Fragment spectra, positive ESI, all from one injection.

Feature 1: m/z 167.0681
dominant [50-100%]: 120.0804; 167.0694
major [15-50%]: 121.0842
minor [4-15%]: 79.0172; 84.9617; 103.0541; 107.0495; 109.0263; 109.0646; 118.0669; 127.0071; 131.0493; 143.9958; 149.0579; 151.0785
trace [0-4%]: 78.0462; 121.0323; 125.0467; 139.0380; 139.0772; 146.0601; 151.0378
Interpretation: Neutral losses: H2O to 149.0579. tR 31 s.

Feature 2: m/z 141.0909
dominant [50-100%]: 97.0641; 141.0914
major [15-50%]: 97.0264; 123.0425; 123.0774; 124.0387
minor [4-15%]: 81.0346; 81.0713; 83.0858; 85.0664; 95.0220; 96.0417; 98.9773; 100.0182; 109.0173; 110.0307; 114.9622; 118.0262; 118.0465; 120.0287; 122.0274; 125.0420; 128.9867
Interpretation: Composition C8H13O2+; not identified further. tR 33 s.

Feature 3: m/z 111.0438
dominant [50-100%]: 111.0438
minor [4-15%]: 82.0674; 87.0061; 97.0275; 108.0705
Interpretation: Best ion formula, uncertain: C6H7O2+. tR 34 s.

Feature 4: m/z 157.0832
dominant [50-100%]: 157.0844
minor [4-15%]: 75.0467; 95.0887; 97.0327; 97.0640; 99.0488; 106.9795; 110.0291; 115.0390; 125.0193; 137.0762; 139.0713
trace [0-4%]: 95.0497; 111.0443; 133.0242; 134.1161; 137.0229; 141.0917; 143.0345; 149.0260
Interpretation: Best ion formula, uncertain: C6H14NaO3+. This ion alone may not settle the call. tR 35 s.

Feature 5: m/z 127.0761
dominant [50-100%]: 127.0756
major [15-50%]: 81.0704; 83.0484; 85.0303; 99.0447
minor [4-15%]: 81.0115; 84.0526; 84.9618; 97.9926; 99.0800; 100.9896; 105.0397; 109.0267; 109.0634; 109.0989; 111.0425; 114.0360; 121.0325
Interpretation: Neutral losses: CO to 99.0800, C2H4 to 99.0447, CH2O2 to 81.0704. Low-mass fragments fit 81.0704 C6H9+. tR 36 s.

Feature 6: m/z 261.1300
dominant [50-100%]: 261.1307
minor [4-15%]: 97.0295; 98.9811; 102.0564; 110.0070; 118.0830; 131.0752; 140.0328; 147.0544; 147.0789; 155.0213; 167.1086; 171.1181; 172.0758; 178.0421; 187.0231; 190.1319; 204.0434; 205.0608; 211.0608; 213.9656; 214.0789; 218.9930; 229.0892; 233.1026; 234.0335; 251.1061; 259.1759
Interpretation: Best ion formula, uncertain: C10H22NaO6+. This ion alone may not settle the call. tR 38 s.

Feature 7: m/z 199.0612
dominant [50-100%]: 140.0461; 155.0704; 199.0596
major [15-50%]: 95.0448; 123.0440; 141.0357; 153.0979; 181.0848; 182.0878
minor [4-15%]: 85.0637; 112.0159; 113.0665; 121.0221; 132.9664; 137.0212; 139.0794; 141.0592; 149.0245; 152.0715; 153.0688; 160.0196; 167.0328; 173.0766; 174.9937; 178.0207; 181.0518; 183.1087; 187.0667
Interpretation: Neutral losses: CO2 to 155.0704. Low-mass fragments fit 155.0704 C8H11O3+, 123.0440 C7H7O2+. tR 41 s.

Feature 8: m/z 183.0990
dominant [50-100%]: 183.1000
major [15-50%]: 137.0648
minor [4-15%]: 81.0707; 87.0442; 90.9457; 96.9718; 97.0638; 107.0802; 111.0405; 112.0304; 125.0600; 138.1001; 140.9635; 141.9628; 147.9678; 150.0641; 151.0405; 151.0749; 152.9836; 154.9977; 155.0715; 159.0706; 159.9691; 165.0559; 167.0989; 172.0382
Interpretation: Reads as inorganic or metal-containing ion. This scan alone may not settle the call. Confidence 0.77. tR 43 s.

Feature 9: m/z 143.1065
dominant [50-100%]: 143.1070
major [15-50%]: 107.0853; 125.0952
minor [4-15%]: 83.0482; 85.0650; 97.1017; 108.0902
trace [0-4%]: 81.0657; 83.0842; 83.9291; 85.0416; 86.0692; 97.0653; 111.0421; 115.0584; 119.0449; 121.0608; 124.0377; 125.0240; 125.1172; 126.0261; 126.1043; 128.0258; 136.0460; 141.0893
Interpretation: Likely formula C8H14O2 ([M+H]+, ion C8H15O2+). Confidence 0.77. tR 46 s.
Peak assignments: 143.1070 precursor | 125.0952 C8H13O+ | 107.0853 C8H11+ | 97.1017 C7H13+ | 97.0653 C6H9O+ | 85.0650 C5H9O+ | 83.0482 C5H7O+

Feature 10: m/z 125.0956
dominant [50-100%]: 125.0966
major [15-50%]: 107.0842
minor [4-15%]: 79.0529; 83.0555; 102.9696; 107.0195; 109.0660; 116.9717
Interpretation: Composition C8H13O+; not identified further. This scan alone may not settle the call. tR 47 s.

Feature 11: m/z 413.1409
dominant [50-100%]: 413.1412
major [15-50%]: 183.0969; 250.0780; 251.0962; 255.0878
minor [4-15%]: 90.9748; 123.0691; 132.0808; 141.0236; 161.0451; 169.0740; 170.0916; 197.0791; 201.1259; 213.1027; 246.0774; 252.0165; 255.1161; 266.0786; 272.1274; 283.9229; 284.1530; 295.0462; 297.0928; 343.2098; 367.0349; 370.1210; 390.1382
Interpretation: Best ion formula, uncertain: C17H26NaO10+. This ion alone may not settle the call. tR 49 s.

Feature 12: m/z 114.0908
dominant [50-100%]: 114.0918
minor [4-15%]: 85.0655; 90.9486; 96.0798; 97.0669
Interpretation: Composition C6H12NO+; not identified further. This scan alone may not settle the call. tR 50 s.

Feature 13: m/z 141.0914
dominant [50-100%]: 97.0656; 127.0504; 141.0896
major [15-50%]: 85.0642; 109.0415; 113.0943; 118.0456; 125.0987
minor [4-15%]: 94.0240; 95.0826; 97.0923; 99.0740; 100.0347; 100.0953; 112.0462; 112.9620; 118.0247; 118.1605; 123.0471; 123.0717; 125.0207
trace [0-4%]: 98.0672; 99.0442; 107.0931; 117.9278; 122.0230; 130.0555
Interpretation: Composition C8H13O2+; not identified further. This scan alone may not settle the call. tR 56 s.

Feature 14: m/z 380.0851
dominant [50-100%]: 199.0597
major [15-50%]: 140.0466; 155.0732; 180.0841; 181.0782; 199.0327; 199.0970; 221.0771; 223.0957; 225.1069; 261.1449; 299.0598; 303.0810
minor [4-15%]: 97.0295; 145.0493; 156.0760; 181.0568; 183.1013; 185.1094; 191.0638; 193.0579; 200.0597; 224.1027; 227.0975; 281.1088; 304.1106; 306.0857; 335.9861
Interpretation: Low-mass fragments fit 156.0760 C6H10N3O2+. tR 58 s.

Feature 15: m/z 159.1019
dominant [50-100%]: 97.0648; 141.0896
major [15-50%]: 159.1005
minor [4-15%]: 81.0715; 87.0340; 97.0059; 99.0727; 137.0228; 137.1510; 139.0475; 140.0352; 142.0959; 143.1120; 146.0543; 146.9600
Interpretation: Composition C8H15O3+; not identified further. This scan alone may not settle the call. tR 60 s.

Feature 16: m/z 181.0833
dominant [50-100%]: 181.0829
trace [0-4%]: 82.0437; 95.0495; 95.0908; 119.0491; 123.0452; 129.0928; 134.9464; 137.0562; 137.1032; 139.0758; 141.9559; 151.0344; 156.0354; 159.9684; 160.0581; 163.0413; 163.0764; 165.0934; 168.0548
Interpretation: Best ion formula, uncertain: C8H14NaO3+. This scan alone may not settle the call. tR 62 s.

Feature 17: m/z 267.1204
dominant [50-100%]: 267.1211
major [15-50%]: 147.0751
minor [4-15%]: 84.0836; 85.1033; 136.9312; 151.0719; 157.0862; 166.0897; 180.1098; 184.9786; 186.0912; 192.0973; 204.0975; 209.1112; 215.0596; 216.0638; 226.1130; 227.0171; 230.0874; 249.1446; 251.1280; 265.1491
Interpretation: Best ion formula, uncertain: C12H20NaO5+. The call may need more than this one scan. tR 62 s.

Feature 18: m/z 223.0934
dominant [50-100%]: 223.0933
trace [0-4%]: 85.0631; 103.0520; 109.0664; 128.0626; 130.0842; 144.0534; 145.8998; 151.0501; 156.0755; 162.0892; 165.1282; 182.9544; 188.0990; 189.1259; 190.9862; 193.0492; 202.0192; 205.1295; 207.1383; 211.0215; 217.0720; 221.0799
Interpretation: Best ion formula, uncertain: C10H16NaO4+. This scan alone may not settle the call. tR 67 s.

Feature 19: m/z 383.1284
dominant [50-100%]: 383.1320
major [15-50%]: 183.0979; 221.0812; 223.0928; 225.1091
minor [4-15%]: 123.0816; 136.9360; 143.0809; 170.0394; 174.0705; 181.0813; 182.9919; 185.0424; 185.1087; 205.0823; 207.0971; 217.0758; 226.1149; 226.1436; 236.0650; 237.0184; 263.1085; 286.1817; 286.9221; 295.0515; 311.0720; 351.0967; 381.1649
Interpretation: Neutral losses: C6H8O6 to 207.0971. Low-mass fragments fit 143.0809 C6H11N2O2+. tR 74 s.
